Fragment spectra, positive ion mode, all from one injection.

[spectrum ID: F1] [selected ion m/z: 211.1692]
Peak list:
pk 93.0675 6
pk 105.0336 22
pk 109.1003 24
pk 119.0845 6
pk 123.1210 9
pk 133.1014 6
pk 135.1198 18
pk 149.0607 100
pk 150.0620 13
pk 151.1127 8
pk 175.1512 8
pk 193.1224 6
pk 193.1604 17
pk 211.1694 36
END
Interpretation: The ion is C13H23O2+. A better scan would help confirm this. Much of the strong signal is not assigned to this ion. RT = 207 s

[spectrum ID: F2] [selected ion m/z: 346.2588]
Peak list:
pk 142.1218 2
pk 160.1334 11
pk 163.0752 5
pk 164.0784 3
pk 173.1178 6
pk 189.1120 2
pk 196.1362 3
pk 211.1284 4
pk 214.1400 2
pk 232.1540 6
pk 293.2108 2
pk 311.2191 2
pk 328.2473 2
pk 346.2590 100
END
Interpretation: Best ion formula, uncertain: C18H36NO5+. (p = 0.82). RT = 206 s.
Peaks:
346.2590 C18H36NO5+ precursor
328.2473 C18H34NO4+ (loss of H2O)
293.2108 C18H29O3+ (loss of 2 H2O + NH3)
232.1540 C11H22NO4+
189.1120 C9H17O4+
173.1178 C9H17O3+
163.0752 C10H11O2+
160.1334 C8H18NO2+
142.1218 C8H16NO+
Structure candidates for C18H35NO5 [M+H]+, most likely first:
OCC1C(O)C(O)C(O)CN1CCCCCCC1CCCCC1O, p=9%
none of these, p=91%

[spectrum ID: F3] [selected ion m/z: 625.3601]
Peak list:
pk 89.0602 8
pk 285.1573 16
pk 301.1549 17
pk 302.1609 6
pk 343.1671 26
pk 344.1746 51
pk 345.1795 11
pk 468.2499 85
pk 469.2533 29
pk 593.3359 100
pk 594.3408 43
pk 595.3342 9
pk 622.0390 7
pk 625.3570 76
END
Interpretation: Likely formula C34H48N4O7 ([M+H]+, ion C34H49N4O7+). A better scan would help confirm this. (p = 0.87). RT = 209 s.
Peaks:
593.3359 C33H45N4O6+ (loss of CH4O)
468.2499 C26H34N3O5+
344.1746 C22H22N3O+
301.1549 C17H21N2O3+
285.1573 C14H23NO5+•

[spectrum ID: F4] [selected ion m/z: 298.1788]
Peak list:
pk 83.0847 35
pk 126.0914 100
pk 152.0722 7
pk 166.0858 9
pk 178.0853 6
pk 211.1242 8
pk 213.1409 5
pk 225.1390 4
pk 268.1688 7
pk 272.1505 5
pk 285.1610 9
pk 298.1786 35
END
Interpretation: Best ion formula, uncertain: C17H25NNaO2+. A better scan would help confirm this. (p = 0.71). RT = 210 s.
Peaks:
298.1786 C17H25NNaO2+ precursor
178.0853 C10H12NO2+
166.0858 C9H12NO2+
126.0914 C7H12NO+
83.0847 C6H11+
Structure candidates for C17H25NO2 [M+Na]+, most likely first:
Menthyl anthranilate, CC1CCC(C(C)C)C(OC(=O)c2ccccc2N)C1, p=13%
none of these, p=87%

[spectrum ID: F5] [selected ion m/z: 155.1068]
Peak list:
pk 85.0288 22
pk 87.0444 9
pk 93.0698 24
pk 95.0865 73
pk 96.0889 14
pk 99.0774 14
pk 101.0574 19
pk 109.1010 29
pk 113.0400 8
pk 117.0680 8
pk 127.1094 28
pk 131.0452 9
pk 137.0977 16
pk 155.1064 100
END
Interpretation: The ion is C9H15O2+. A better scan would help confirm this. RT = 205 s

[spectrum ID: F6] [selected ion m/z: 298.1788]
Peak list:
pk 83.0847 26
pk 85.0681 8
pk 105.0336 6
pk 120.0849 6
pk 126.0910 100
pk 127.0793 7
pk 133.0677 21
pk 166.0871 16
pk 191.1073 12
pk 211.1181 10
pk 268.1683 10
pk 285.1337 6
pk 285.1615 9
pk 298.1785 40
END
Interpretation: Best ion formula, uncertain: C17H25NNaO2+. A better scan would help confirm this. (p = 0.72). RT = 211 s.
Peaks:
298.1785 C17H25NNaO2+ precursor
268.1683 C16H23NNaO+ (loss of CH2O)
191.1073 C12H15O2+
126.0910 C7H12NO+
105.0336 C7H5O+
83.0847 C6H11+
Structure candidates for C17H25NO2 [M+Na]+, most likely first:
Menthyl anthranilate, CC1CCC(C(C)C)C(OC(=O)c2ccccc2N)C1, p=13%
none of these, p=87%

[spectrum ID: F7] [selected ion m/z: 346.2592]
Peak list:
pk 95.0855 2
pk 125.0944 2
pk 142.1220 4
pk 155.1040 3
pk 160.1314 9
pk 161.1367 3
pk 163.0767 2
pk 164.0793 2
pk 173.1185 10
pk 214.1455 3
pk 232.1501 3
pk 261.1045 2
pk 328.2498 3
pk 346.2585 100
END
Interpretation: Best ion formula, uncertain: C18H36NO5+. A better scan would help confirm this. RT = 206 s

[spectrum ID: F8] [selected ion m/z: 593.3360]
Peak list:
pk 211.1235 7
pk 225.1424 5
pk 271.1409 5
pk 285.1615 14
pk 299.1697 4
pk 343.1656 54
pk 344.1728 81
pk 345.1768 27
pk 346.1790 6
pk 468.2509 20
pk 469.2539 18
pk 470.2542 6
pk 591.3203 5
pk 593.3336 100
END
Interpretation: Likely formula C33H44N4O6 ([M+H]+, ion C33H45N4O6+). (p = 0.71). RT = 208 s.
Peaks:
593.3336 C33H45N4O6+ precursor
469.2539 C26H35N3O5+•
344.1728 C19H24N2O4+•
343.1656 C19H23N2O4+
299.1697 C13H23N4O4+
211.1235 C14H15N2+
Structure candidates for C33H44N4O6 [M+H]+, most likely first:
CCC1=C(C)C(Cc2[nH]c(C=C3N=C(CC4NC(=O)C(C)C4CC)C(C)=C3CCC(=O)O)c(CCC(=O)O)c2C)NC1=O (in silico), p=16%
none of these, p=84%

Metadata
Source: Homo sapiens
MS platform: maXis
Material: feces
Project: Danone fermentation study
Accession: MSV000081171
